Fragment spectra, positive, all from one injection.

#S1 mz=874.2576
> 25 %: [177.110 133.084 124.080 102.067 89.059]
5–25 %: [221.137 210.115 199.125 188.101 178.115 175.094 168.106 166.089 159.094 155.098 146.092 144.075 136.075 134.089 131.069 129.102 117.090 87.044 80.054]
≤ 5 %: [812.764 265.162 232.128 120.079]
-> Small ions: 136.075 C8H10NO+, 131.069 C6H11O3+, 129.102 C6H13N2O+, 89.059 C4H9O2+, 87.044 C4H7O2+. Often a marker: 89.059 (polyethylene glycol unit); isomers are possible. Retention time: 4.8 min.

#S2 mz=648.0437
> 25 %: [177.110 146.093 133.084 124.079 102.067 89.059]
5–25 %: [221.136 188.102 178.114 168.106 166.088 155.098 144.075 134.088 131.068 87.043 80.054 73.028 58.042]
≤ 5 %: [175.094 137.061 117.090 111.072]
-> Small ions: 89.059 C4H9O2+, 87.043 C4H7O2+, 73.028 C3H5O2+. Often a marker: 89.059 (polyethylene glycol unit); isomers are possible. Retention time: 4.9 min.

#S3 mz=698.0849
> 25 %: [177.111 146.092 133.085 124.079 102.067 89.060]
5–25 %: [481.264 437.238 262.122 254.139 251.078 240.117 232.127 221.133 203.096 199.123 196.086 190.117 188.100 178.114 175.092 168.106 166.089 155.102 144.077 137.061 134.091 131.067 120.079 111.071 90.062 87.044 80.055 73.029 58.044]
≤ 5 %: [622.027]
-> Small ions: 89.060 C4H9O2+, 73.029 C3H5O2+. Often a marker: 89.060 (polyethylene glycol unit); isomers are possible. Retention time: 5.0 min.

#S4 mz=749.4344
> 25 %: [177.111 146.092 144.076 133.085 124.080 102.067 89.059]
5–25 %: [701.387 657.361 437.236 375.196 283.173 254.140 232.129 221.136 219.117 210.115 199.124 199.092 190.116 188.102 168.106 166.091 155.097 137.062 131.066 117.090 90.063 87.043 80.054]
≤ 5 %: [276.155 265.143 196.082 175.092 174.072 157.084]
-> Small ions: 117.090 C6H13O2+, 89.059 C4H9O2+, 87.043 C4H7O2+. Often a marker: 89.059 (polyethylene glycol unit); isomers are possible. Retention time: 5.0 min.

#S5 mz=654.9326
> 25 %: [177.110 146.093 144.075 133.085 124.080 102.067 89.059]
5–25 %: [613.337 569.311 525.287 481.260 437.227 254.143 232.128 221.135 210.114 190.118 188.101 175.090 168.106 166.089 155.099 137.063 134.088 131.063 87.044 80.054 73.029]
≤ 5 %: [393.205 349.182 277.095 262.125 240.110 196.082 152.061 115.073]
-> Small ions: 89.059 C4H9O2+, 87.044 C4H7O2+. Often a marker: 89.059 (polyethylene glycol unit); isomers are possible. Retention time: 5.0 min.

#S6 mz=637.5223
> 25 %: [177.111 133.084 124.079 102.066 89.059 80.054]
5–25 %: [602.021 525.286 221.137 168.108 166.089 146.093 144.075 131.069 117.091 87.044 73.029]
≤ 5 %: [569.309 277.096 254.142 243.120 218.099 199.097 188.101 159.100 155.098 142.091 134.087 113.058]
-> Small ions: 131.069 C6H11O3+, 89.059 C4H9O2+, 87.044 C4H7O2+. Often a marker: 89.059 (polyethylene glycol unit); isomers are possible. Retention time: 5.0 min.

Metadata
Species: Homo sapiens
Mass spectrometer: impact
Sample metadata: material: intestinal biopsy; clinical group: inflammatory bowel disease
